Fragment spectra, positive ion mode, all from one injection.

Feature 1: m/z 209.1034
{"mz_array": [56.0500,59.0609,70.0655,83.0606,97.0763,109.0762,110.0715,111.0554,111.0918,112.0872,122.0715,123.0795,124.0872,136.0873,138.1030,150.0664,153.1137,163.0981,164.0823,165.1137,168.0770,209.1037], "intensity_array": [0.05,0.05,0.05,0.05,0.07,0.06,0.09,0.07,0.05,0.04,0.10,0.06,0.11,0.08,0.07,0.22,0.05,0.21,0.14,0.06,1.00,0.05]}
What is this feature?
Tentative composition C9H13N4O2+. Confidence 0.88. RT = 7.4 min.
Peak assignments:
- 209.1037 precursor
- 168.0770 C7H10N3O2+ (loss of C2H3N)
- 165.1137 C8H13N4+ (loss of CO2)
- 164.0823 C8H10N3O+ (loss of CH3NO)
- 163.0981 C8H11N4+ (loss of CH2O2)
- 153.1137 C7H13N4+ (loss of C2O2)
- 150.0664 C7H8N3O+ (loss of C2H5NO)
- 138.1030 C7H12N3+ (loss of C2HNO2)
- 136.0873 C7H10N3+ (loss of C2H3NO2)
- 124.0872 C6H10N3+ (loss of C3H3NO2)
- 122.0715 C6H8N3+ (loss of C3H5NO2)
- 112.0872 C5H10N3+ (loss of C4H3NO2)
- 111.0918 C6H11N2+ (loss of C3H2N2O2)
- 111.0554 C5H7N2O+ (loss of C4H6N2O)
- 110.0715 C5H8N3+ (loss of C4H5NO2)
- 109.0762 C6H9N2+ (loss of C3H4N2O2)
- 97.0763 C5H9N2+ (loss of C4H4N2O2)
- 83.0606 C4H7N2+ (loss of C5H6N2O2)
- 70.0655 C4H8N+ (loss of C5H5N3O2)
- 59.0609 C2H7N2+ (loss of C7H6N2O2)
- 56.0500 C3H6N+ (loss of C6H7N3O2)

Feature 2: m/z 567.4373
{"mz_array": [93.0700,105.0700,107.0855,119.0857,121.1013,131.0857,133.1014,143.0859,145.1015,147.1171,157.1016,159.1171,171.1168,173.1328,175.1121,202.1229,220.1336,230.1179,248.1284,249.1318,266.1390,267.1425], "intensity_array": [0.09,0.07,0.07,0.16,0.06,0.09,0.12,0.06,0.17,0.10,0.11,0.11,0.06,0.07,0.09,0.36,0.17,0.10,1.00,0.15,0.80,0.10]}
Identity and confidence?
Tentative composition C32H59N2O6+. Confidence 0.66. RT = 7.4 min.
Peak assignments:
- 266.1390 C14H20NO4+
- 248.1284 C14H18NO3+
- 230.1179 C14H16NO2+
- 220.1336 C13H18NO2+
- 202.1229 C13H16NO+
- 175.1121 C12H15O+
- 173.1328 C13H17+
- 171.1168 C13H15+
- 159.1171 C12H15+
- 157.1016 C12H13+
- 147.1171 C11H15+
- 145.1015 C11H13+
- 143.0859 C11H11+
- 133.1014 C10H13+
- 131.0857 C10H11+
- 121.1013 C9H13+
- 119.0857 C9H11+
- 107.0855 C8H11+
- 105.0700 C8H9+
- 93.0700 C7H9+

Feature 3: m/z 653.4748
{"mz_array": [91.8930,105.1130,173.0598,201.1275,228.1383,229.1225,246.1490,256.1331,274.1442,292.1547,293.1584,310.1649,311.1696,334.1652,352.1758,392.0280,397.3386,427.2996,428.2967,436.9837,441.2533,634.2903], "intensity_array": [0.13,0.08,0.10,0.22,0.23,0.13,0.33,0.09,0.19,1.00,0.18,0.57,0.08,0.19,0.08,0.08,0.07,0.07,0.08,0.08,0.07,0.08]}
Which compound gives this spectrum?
Tentative composition C36H65N2O8+. Confidence 0.70. RT = 7.4 min.
Peak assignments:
- 352.1758 C18H26NO6+
- 334.1652 C18H24NO5+
- 310.1649 C16H24NO5+
- 292.1547 C16H22NO4+
- 274.1442 C16H20NO3+
- 256.1331 C16H18NO2+
- 246.1490 C15H20NO2+
- 229.1225 C15H17O2+
- 228.1383 C15H18NO+
- 201.1275 C14H17O+
- 173.0598 C11H9O2+

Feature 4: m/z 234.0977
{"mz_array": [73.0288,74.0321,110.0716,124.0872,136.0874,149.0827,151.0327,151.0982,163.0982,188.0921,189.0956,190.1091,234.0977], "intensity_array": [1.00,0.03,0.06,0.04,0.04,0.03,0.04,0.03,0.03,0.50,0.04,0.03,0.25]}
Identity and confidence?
Tentative composition C9H16NO6+. Confidence 0.54. RT = 7.3 min.
Chance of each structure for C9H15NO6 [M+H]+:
- 2-[bis(2-formyloxyethyl)amino]ethyl formate, O=COCCN(CCOC=O)CCOC=O: 0.26
- other: 0.74
Peak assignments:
- 234.0977 precursor
- 188.0921 C8H14NO4+ (loss of CH2O2)
- 73.0288 C3H5O2+ (loss of C6H11NO4)

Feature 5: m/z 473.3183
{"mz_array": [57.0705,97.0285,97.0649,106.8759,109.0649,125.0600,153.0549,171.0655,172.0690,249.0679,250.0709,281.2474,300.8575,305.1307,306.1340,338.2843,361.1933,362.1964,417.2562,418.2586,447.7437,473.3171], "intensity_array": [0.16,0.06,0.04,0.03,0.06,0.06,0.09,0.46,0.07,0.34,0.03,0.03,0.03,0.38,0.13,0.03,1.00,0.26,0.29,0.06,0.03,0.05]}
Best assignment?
Tentative composition C29H46O3P+. Confidence 0.57. RT = 7.4 min.
Chance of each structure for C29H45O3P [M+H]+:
- CC(C)(C)c1ccc(OP(C)(=O)Oc2ccc(C(C)(C)C)cc2C(C)(C)C)c(C(C)(C)C)c1: 0.15
- bis(2,4-ditert-butylphenyl) methyl phosphite, COP(Oc1ccc(C(C)(C)C)cc1C(C)(C)C)Oc1ccc(C(C)(C)C)cc1C(C)(C)C: 0.14
- Cc1cc(C(C)(C)C)c(OP(O)Oc2ccc(C(C)(C)C)cc2C(C)(C)C)c(C(C)(C)C)c1: 0.05
- other: 0.66
Peak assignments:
- 473.3171 precursor
- 417.2562 C25H38O3P+ (loss of C4H8)
- 361.1933 C21H30O3P+ (loss of C8H16)
- 305.1307 C17H22O3P+ (loss of C12H24)
- 249.0679 C13H14O3P+
- 57.0705 C4H9+

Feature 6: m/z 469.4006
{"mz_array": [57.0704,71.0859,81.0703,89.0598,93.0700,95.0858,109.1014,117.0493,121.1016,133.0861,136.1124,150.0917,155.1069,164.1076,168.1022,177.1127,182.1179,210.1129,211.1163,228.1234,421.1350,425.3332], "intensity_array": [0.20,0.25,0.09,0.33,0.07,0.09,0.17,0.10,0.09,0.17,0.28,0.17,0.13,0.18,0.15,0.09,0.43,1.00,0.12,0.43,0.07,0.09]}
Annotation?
Tentative composition C27H53N2O4+. Another ion of the same compound would help confirm this. Confidence 0.52. RT = 7.4 min.
Peak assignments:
- 228.1234 C11H18NO4+
- 210.1129 C11H16NO3+
- 182.1179 C10H16NO2+
- 168.1022 C9H14NO2+
- 164.1076 C10H14NO+
- 155.1069 C9H15O2+
- 150.0917 C9H12NO+
- 136.1124 C9H14N+
- 121.1016 C9H13+
- 109.1014 C8H13+
- 95.0858 C7H11+
- 93.0700 C7H9+
- 81.0703 C6H9+
- 71.0859 C5H11+
- 57.0704 C4H9+

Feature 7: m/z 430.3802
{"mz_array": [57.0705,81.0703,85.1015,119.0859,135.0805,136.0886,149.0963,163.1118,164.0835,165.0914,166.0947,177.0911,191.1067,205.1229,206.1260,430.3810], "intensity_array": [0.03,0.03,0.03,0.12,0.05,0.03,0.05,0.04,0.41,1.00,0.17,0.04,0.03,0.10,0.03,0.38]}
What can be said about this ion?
Low-mass fragments fit 165.0914 C10H13O2+, 135.0805 C9H11O+, 119.0859 C9H11+. RT = 7.3 min

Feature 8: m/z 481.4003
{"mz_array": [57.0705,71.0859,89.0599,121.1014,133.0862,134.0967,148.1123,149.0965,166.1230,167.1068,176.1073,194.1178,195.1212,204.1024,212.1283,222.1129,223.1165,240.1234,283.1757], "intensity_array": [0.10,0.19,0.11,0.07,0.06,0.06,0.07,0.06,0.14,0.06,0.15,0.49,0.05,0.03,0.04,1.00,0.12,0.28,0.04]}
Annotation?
C28H53N2O4+; most likely C28H49NO4 as [M+NH4]+. No structure assigned. Confidence 0.80. RT = 7.4 min.
Peak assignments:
- 240.1234 C12H18NO4+
- 222.1129 C12H16NO3+
- 194.1178 C11H16NO2+
- 176.1073 C11H14NO+
- 167.1068 C10H15O2+
- 166.1230 C10H16NO+
- 149.0965 C10H13O+
- 148.1123 C10H14N+
- 134.0967 C9H12N+
- 121.1014 C9H13+
- 71.0859 C5H11+
- 57.0705 C4H9+

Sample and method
Organism: Mus musculus
MS platform: Q Exactive
Study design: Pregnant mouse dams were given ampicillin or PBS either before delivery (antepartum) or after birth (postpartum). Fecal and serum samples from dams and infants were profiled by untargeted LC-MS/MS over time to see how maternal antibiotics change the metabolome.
Material: feces
Method: C18 positive mode DDA Q Exactive
Title: Maternal Infant Mouse Antibiotics
